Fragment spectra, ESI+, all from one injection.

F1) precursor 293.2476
67.055 78 = C5H7+ / 69.070 12 = C5H9+ / 79.054 6 = C6H7+ / 81.070 100 = C6H9+ / 83.086 9 = C6H11+
93.070 12 = C7H9+ / 95.086 98 = C7H11+ / 107.086 13 = C8H11+ / 109.101 48 = C8H13+ / 121.101 14
123.117 22 = C9H15+ / 131.086 8 = C10H11+ / 135.117 14 / 137.132 14 = C10H17+ / 145.102 7 = C11H13+
149.132 7 = C11H17+ / 151.148 8 = C11H19+ / 159.117 7 = C12H15+ / 163.148 9 = C12H19+ / 173.133 13
261.221 6 = C18H29O+ / 293.248 18 = precursor
Interpretation: A weak lead: FA 18:3 methyl ester, C19H32O2, [M+H]+. Elutes at 9.7 min.

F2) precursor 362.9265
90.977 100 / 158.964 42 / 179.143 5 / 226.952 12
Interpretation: Likely salt cluster ion: C5H5O10Na6+. Elutes at 9.3 min.

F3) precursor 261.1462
67.055 5 = C5H7+ / 69.070 4 = C5H9+ / 79.055 5 = C6H7+ / 81.070 7 = C6H9+ / 91.055 4 = C7H7+
93.070 12 = C7H9+ / 95.086 6 = C7H11+ / 107.086 6 = C8H11+ / 109.102 5 = C8H13+ / 121.102 8
131.086 4 = C10H11+ / 133.102 3 / 135.117 8 / 145.101 5 = C11H13+ / 149.133 4 = C11H17+
159.117 7 = C12H15+ / 161.133 4 = C12H17+ / 163.149 4 = C12H19+ / 173.133 5 = C13H17+ / 187.148 4 = C14H19+
243.211 19 / 261.148 100 = precursor
Interpretation: Ion formula probably C14H22NaO3+. Elutes at 9.0 min.

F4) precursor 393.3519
55.055 11 = C4H7+ / 57.070 15 = C4H9+ / 69.070 28 = C5H9+ / 81.070 30 = C6H9+ / 83.086 54 = C6H11+
95.086 16 = C7H11+ / 97.101 11 = C7H13+ / 107.086 15 = C8H11+ / 109.101 13 = C8H13+ / 133.101 9
145.101 12 = C11H13+ / 147.117 13 / 157.102 17 = C12H13+ / 159.117 15 = C12H15+ / 173.132 9 = C13H17+
185.132 9 = C14H17+ / 199.148 9 = C15H19+ / 213.164 8 = C16H21+ / 253.195 11 = C19H25+ / 295.241 14
309.256 10 / 393.352 100 = precursor
Interpretation: Ion formula probably C29H45+. Elutes at 9.0 min.
Structure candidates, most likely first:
- 7alpha-Hydroxystigmasterol, CCC(C=CC(C)C1CCC2C3C(O)C=C4CC(O)CCC4(C)C3CCC12C)C(C)C as [M+H-2H2O]+, p=0.08
- CCC(C=CC(C)C1CCC2C3C=CC4=CC=CCC4(C)C3CCC12C)C(C)C as [M+H]+, p=0.05
- CCC(C=CC(C)C1CCC2C3CC=C4CC(O)CC(O)C4(C)C3CCC12C)C(C)C as [M+H-2H2O]+, p=0.05
- something else, p=0.82

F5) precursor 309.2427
67.055 52 = C5H7+ / 69.070 31 = C5H9+ / 71.086 44 = C5H11+ / 79.054 31 = C6H7+ / 81.070 58 = C6H9+
93.070 55 = C7H9+ / 95.049 28 = C6H7O+ / 95.086 42 = C7H11+ / 99.081 34 = C6H11O+ / 105.070 29 = C8H9+
107.086 45 = C8H11+ / 109.101 25 = C8H13+ / 121.101 31 / 125.096 25 = C8H13O+ / 133.102 24
135.117 33 / 147.117 23 / 151.112 39 = C10H15O+ / 161.132 23 = C12H17+ / 179.143 26 = C12H19O+
277.217 100 = C18H29O2+ / 309.242 24 = precursor
Interpretation: A weak lead: FA 18:3;O methyl ester, C19H32O3, [M+H]+. Elutes at 8.9 min.

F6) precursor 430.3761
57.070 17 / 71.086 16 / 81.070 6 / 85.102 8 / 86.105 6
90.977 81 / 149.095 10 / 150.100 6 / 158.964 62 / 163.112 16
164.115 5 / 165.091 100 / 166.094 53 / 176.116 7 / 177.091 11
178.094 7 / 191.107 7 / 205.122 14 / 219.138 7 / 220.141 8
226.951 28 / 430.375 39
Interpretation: Ion formula probably C29H49O2+. The selected precursor is its M+1 isotope peak. Elutes at 9.7 min.

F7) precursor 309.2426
67.055 25 = C5H7+ / 69.070 17 = C5H9+ / 71.086 26 = C5H11+ / 79.055 18 = C6H7+ / 81.070 34 = C6H9+
83.086 18 = C6H11+ / 91.054 17 = C7H7+ / 93.070 35 = C7H9+ / 95.085 30 = C7H11+ / 99.081 21 = C6H11O+
107.086 27 = C8H11+ / 109.101 19 = C8H13+ / 119.086 16 = C9H11+ / 121.101 19 / 125.096 17 = C8H13O+
133.101 19 / 135.117 20 / 149.132 15 = C11H17+ / 151.112 32 = C10H15O+ / 179.143 19 = C12H19O+
277.216 100 = C18H29O2+ / 309.241 15 = precursor
Interpretation: Likely the lipid FA 18:3;O methyl ester (C19H32O3, [M+H]+). Elutes at 9.3 min.

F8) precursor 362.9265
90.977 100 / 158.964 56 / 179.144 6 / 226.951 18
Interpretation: Reads as inorganic or metal-containing ion. Elutes at 9.7 min.

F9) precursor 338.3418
55.055 22 = C4H7+ / 57.070 42 = C4H9+ / 69.070 55 = C5H9+ / 71.086 30 = C5H11+ / 81.070 42 = C6H9+
83.086 62 = C6H11+ / 85.101 19 = C6H13+ / 95.086 47 = C7H11+ / 97.065 16 = C6H9O+ / 97.101 67 = C7H13+
100.076 20 = C5H10NO+ / 107.085 18 = C8H11+ / 109.101 26 = C8H13+ / 111.080 14 = C7H11O+ / 111.117 30 = C8H15+
114.091 22 = C6H12NO+ / 121.101 28 / 135.117 32 / 149.133 23 = C11H17+ / 303.304 34 = C22H39+
321.315 30 = C22H41O+ / 338.342 100 = precursor
Interpretation: Likely formula C22H43NO ([M+H]+, ion C22H44NO+). Likely class: Fatty Acyls. Elutes at 9.1 min.

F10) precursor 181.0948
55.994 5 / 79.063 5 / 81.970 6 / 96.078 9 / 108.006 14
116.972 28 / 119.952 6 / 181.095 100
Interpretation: Composition C7H14N2NaO2+; not identified further. This scan alone may not settle the call. Elutes at 9.3 min.

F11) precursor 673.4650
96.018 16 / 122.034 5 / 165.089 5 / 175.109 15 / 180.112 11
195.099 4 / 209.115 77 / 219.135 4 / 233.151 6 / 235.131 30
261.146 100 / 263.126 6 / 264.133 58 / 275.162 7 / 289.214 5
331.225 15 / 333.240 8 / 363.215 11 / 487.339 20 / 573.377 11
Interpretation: Tentative formulas, best first: C38H66NaO8+ 0.35. Elutes at 9.2 min.

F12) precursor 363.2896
71.086 6 = C5H11+ / 81.070 7 = C6H9+ / 95.086 7 = C7H11+ / 109.065 7 = C7H9O+ / 123.080 20 = C8H11O+
179.143 100 = C12H19O+ / 307.227 6 = C19H31O3+ / 331.263 7 = C22H35O2+ / 363.290 83 = precursor
Interpretation: Tentatively methyl 11-(3,4-dimethyl-5-pentylfuran-2-yl)undec-10-enoate, CCCCCc1oc(C=CCCCCCCCCC(=O)OC)c(C)c1C or a related isomer (C23H38O3, [M+H]+). Likely class: Fatty Acyls. Elutes at 8.9 min.
Structure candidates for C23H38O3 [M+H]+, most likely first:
- methyl 11-(3,4-dimethyl-5-pentylfuran-2-yl)undec-10-enoate, CCCCCc1oc(C=CCCCCCCCCC(=O)OC)c(C)c1C, p=0.36
- something else, p=0.64

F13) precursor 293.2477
67.055 71 = C5H7+ / 69.070 14 = C5H9+ / 79.054 8 = C6H7+ / 81.070 100 = C6H9+ / 83.086 9 = C6H11+
93.070 14 = C7H9+ / 95.086 96 = C7H11+ / 107.086 12 = C8H11+ / 109.101 43 = C8H13+ / 121.101 14
123.117 26 = C9H15+ / 131.086 7 = C10H11+ / 135.117 11 / 137.133 16 = C10H17+ / 145.101 7 = C11H13+
149.133 8 = C11H17+ / 151.148 7 = C11H19+ / 159.117 6 = C12H15+ / 173.133 11 / 243.211 8 = C18H27+
261.221 8 = C18H29O+ / 293.247 20 = precursor
Interpretation: A weak lead: FA 18:3 methyl ester, C19H32O2, [M+H]+. Elutes at 9.0 min.

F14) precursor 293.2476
55.055 6 = C4H7+ / 67.055 63 = C5H7+ / 69.070 9 = C5H9+ / 79.054 9 = C6H7+ / 81.070 100 = C6H9+
93.070 13 = C7H9+ / 95.086 93 = C7H11+ / 107.086 15 = C8H11+ / 109.101 46 = C8H13+ / 121.101 12
123.117 29 = C9H15+ / 131.086 10 = C10H11+ / 135.117 9 / 137.132 18 = C10H17+ / 145.101 9 = C11H13+
147.116 8 / 149.133 17 = C11H17+ / 163.148 6 = C12H19+ / 173.133 11 / 243.212 10 = C18H27+
261.222 7 = C18H29O+ / 293.248 22 = precursor
Interpretation: A weak lead: FA 18:3 methyl ester, C19H32O2, [M+H]+. Elutes at 9.4 min.

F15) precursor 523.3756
68.927 4 / 83.010 5 = C2H4NaO2+ / 95.085 10 = C7H11+ / 109.101 6 = C8H13+ / 121.101 5
123.117 5 = C9H15+ / 135.117 5 / 145.102 6 = C11H13+ / 147.117 6 / 149.133 6 = C11H17+
159.117 12 = C12H15+ / 163.986 4 / 187.149 5 / 205.158 6 = C14H21O+ / 217.158 5
265.146 4 / 445.345 11 / 463.353 14 / 482.335 6 / 505.364 26
523.376 100 = precursor
Interpretation: Ion formula probably C32H52NaO4+. Elutes at 9.2 min.

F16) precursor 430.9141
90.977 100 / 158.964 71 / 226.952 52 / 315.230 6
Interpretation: Likely salt cluster ion: C6H6O12Na7+. Elutes at 9.2 min.

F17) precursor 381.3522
57.070 12 = C4H9+ / 69.070 12 = C5H9+ / 71.086 11 = C5H11+ / 81.070 31 = C6H9+ / 83.086 11 = C6H11+
93.070 10 = C7H9+ / 95.086 25 = C7H11+ / 97.101 11 = C7H13+ / 105.070 14 = C8H9+ / 107.086 15 = C8H11+
109.101 15 = C8H13+ / 123.117 8 = C9H15+ / 131.086 9 = C10H11+ / 133.101 23 / 145.101 40 = C11H13+
147.117 24 / 159.117 46 = C12H15+ / 161.133 12 = C12H17+ / 173.132 16 = C13H17+ / 199.149 10 = C15H19+
213.164 11 = C16H21+ / 381.352 100 = precursor
Interpretation: Likely formula C28H48O2 ([M+H-2H2O]+, ion C28H45+). Likely class: Steroids and steroid derivatives. Elutes at 8.9 min.
Structure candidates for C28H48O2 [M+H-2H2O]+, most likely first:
- CC(C)C(C)CCC(C)C1CCC2C3C(O)C=C4CC(O)CCC4(C)C3CCC12C, p=0.10
- something else, p=0.90

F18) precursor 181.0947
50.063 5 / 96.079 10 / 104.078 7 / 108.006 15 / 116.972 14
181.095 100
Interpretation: Likely formula C7H14N2O2 ([M+Na]+, ion C7H14N2NaO2+). Elutes at 9.6 min.

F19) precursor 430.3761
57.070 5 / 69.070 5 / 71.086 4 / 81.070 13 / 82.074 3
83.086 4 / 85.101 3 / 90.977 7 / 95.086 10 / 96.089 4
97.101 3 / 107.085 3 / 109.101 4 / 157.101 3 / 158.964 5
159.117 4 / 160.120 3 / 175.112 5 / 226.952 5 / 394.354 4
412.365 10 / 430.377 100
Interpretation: Likely formula C29H48O2 ([M+H]+, ion C29H49O2+). The selected precursor is its M+1 isotope peak. Elutes at 9.3 min.

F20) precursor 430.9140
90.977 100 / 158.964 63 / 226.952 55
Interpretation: Likely salt cluster ion: C6H6O12Na7+. Elutes at 9.6 min.

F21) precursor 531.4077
57.070 28 = C4H9+ / 69.070 6 = C5H9+ / 71.086 24 = C5H11+ / 73.029 23 = C3H5O2+ / 77.006 6 = C2H5OS+
83.086 5 = C6H11+ / 85.101 17 = C6H13+ / 97.101 8 = C7H13+ / 105.001 100 = C3H5O2S+ / 111.117 5 = C8H15+
123.011 5 = C3H7O3S+ / 345.210 5 = C18H33O4S+
Interpretation: Likely CCCCCCCCCCCCOC(=O)CCSCCC(=O)OCCCCCCC(O)CCCCC or a close isomer (C30H58O5S, [M+H]+). Elutes at 9.8 min.
Structure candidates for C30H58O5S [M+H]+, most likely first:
- Didodecyl 3,3'-sulphinylbispropionate, CCCCCCCCCCCCOC(=O)CC[S+]([O-])CCC(=O)OCCCCCCCCCCCC, p=0.30
- CCCCCCCCCCCCOC(=O)CCSCCC(=O)OCCCCCCC(O)CCCCC, p=0.05
- CCCCCCCCCCCCOC(=O)CCSCC(O)C(=O)OCCCCCCCCCCCC, p=0.04
- CC(C)CCCCCCCCCOC(=O)CC[S+]([O-])CCC(=O)OCCCCCCCCCC(C)C (in silico), p=0.03
- CCCCCCCCCCCCOC(=O)CCSCCC(=O)OCCCCCCCCCCCCO (in silico), p=0.03
- something else, p=0.55

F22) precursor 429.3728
57.070 7 = C4H9+ / 69.070 10 = C5H9+ / 71.086 8 = C5H11+ / 81.070 19 = C6H9+ / 83.086 6 = C6H11+
85.101 6 = C6H13+ / 93.070 5 = C7H9+ / 95.086 19 = C7H11+ / 97.101 6 = C7H13+ / 107.086 7 = C8H11+
109.101 11 = C8H13+ / 121.101 6 / 123.117 6 = C9H15+ / 135.117 6 / 145.101 5 = C11H13+
147.117 5 / 157.101 7 = C12H13+ / 159.117 9 = C12H15+ / 175.112 11 = C12H15O+ / 393.353 6 = C29H45+
411.362 15 = C29H47O+ / 429.374 100 = precursor
Interpretation: Tentatively CCC(CCC(C)C1CCC2C3C(=O)C=C4CC(O)CCC4(C)C3CCC12C)C(C)C or a related isomer (C29H48O2, [M+H]+). Likely class: Steroids and steroid derivatives. Elutes at 9.3 min.
Structure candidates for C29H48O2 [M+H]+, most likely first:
- CCC(CCC(C)C1CCC2C3C(=O)C=C4CC(O)CCC4(C)C3CCC12C)C(C)C, p=0.46
- Stigmastane-3,6-dione, CCC(CCC(C)C1CCC2C3CC(=O)C4CC(=O)CCC4(C)C3CCC12C)C(C)C, p=0.08
- CCC(CCC(C)C1CCC2C3C(C=O)=C4CC(O)CCC4(C)C3CCC12C)C(C)C, p=0.04
- CCC(CCC(C)C1CCC2C3C(=O)C(=O)C4CCCCC4(C)C3CCC12C)C(C)C, p=0.03
- something else, p=0.39

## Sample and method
Source given for the study: environmental samples
MS platform: Q Exactive
Preparation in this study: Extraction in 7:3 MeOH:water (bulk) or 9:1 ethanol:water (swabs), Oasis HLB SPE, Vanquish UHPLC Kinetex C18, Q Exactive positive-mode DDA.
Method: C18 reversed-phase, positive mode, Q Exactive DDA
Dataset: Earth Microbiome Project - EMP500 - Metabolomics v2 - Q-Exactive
